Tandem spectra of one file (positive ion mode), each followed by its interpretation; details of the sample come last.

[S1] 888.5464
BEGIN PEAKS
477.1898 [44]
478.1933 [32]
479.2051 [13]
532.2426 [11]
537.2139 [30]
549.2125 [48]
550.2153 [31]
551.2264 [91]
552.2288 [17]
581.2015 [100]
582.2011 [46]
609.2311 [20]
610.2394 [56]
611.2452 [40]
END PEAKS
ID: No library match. Formula: undetermined. It comes off at 10.4 min.

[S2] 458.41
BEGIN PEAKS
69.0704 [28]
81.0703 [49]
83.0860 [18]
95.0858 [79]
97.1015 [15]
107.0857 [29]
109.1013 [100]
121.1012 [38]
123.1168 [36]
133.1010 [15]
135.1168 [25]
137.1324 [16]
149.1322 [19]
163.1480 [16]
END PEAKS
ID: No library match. Formula: undetermined. By mass alone: 163.1480 C12H19+, 149.1322 C11H17+, 137.1324 C10H17+, 123.1168 C9H15+, 109.1013 C8H13+, 107.0857 C8H11+, 97.1015 C7H13+, 95.0858 C7H11+, 83.0860 C6H11+, 81.0703 C6H9+, 69.0704 C5H9+. It comes off at 10.4 min.

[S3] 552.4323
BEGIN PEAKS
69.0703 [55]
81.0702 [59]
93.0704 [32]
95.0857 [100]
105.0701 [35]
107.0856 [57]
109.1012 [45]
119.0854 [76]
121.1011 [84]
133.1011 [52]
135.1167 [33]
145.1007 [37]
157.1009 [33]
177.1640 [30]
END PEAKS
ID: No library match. Formula: undetermined. By mass alone: 157.1009 C12H13+, 119.0854 C9H11+, 109.1012 C8H13+, 107.0856 C8H11+, 105.0701 C8H9+, 95.0857 C7H11+, 93.0704 C7H9+, 81.0702 C6H9+, 69.0703 C5H9+. It comes off at 10.2 min.

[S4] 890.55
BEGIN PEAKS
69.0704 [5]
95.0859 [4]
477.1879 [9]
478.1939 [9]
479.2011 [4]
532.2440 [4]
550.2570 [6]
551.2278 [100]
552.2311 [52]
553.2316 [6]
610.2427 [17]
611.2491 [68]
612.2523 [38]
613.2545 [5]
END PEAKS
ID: C54H73N4O7+; most likely C54H72N4O7 as [M+H]+. No structure assigned. What was isolated is the M+1 isotope of that ion. Confidence 0.71. It comes off at 10.2 min.

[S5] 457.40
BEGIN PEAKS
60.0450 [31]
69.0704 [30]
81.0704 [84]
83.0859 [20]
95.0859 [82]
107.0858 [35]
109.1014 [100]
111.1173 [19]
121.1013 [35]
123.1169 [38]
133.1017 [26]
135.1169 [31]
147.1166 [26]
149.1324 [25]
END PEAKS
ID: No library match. Formula: undetermined. By mass alone: 149.1324 C11H17+, 123.1169 C9H15+, 111.1173 C8H15+, 109.1014 C8H13+, 107.0858 C8H11+, 95.0859 C7H11+, 83.0859 C6H11+, 81.0704 C6H9+, 69.0704 C5H9+, 60.0450 C2H6NO+. It comes off at 10.4 min.

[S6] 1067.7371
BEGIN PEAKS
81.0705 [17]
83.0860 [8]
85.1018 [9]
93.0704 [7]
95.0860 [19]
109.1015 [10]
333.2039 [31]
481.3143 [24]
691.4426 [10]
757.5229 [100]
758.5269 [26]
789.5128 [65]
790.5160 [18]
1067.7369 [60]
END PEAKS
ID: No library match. Formula: undetermined. By mass alone: 109.1015 C8H13+, 95.0860 C7H11+, 93.0704 C7H9+, 85.1018 C6H13+, 83.0860 C6H11+, 81.0705 C6H9+. It comes off at 10.3 min.

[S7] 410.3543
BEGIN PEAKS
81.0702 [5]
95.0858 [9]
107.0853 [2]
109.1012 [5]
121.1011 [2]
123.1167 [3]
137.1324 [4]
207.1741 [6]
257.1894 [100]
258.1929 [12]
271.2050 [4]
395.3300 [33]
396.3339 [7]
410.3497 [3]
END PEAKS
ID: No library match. Formula: undetermined. By mass alone: 109.1012 C8H13+, 95.0858 C7H11+, 81.0702 C6H9+. It comes off at 10.4 min.

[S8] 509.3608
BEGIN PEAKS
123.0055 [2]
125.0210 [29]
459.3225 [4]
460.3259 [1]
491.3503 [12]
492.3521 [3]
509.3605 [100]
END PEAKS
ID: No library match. Formula: undetermined. It comes off at 10.5 min.

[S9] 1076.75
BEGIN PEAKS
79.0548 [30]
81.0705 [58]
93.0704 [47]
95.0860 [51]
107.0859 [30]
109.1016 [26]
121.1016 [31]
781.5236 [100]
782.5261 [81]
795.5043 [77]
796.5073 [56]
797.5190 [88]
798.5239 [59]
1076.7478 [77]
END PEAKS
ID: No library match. Formula: undetermined. By mass alone: 109.1016 C8H13+, 107.0859 C8H11+, 95.0860 C7H11+, 93.0704 C7H9+, 81.0705 C6H9+, 79.0548 C6H7+. It comes off at 10.2 min.

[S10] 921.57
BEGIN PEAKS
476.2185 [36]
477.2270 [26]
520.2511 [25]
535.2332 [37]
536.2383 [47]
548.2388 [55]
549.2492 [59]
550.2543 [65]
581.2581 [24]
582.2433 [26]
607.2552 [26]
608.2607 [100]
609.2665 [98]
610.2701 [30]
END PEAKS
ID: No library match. Formula: undetermined. It comes off at 10.0 min.

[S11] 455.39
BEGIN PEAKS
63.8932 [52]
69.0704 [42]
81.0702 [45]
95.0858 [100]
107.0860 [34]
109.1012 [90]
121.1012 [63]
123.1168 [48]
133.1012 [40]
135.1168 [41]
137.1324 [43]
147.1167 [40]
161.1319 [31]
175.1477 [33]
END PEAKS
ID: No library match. Formula: undetermined. By mass alone: 137.1324 C10H17+, 123.1168 C9H15+, 109.1012 C8H13+, 107.0860 C8H11+, 95.0858 C7H11+, 81.0702 C6H9+, 69.0704 C5H9+. It comes off at 10.5 min.

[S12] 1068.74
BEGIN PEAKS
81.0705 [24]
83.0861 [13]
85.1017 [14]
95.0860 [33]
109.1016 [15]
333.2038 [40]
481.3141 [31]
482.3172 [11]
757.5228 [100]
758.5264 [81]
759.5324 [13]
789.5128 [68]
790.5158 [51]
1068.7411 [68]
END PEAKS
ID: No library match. Formula: undetermined. By mass alone: 109.1016 C8H13+, 95.0860 C7H11+, 85.1017 C6H13+, 83.0861 C6H11+, 81.0705 C6H9+. It comes off at 10.3 min.

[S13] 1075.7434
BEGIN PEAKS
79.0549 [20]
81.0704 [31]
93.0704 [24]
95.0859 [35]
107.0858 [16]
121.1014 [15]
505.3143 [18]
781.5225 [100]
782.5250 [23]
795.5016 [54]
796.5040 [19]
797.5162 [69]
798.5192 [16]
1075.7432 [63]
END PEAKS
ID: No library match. Formula: undetermined. By mass alone: 107.0858 C8H11+, 95.0859 C7H11+, 93.0704 C7H9+, 81.0704 C6H9+, 79.0549 C6H7+. It comes off at 10.2 min.

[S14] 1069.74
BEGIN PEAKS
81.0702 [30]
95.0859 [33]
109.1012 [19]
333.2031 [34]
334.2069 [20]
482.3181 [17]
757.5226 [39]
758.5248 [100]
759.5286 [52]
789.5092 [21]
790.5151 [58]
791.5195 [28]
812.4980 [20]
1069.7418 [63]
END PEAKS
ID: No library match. Formula: undetermined. By mass alone: 109.1012 C8H13+, 95.0859 C7H11+, 81.0702 C6H9+. It comes off at 10.4 min.

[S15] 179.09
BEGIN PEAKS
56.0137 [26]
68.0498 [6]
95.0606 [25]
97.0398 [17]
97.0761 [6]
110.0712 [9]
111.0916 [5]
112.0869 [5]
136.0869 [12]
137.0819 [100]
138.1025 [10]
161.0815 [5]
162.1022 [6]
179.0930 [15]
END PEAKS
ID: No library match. Formula: undetermined. By mass alone: 112.0869 C5H10N3+, 111.0916 C6H11N2+, 110.0712 C5H8N3+, 97.0761 C5H9N2+, 97.0398 C4H5N2O+, 95.0606 C5H7N2+, 68.0498 C4H6N+, 56.0137 C2H2NO+. It comes off at 10.5 min.

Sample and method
Sample origin: Euphorbiaceae
Instrument: Q-Exactive Plus
Study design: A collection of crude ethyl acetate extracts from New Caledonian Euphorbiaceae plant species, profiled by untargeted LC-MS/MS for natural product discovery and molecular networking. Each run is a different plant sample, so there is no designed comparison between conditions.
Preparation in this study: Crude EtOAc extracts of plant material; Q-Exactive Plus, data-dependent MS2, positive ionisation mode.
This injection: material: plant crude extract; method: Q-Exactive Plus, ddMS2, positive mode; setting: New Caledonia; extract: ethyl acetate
Project: New Caledonian Euphorbiaceae part1
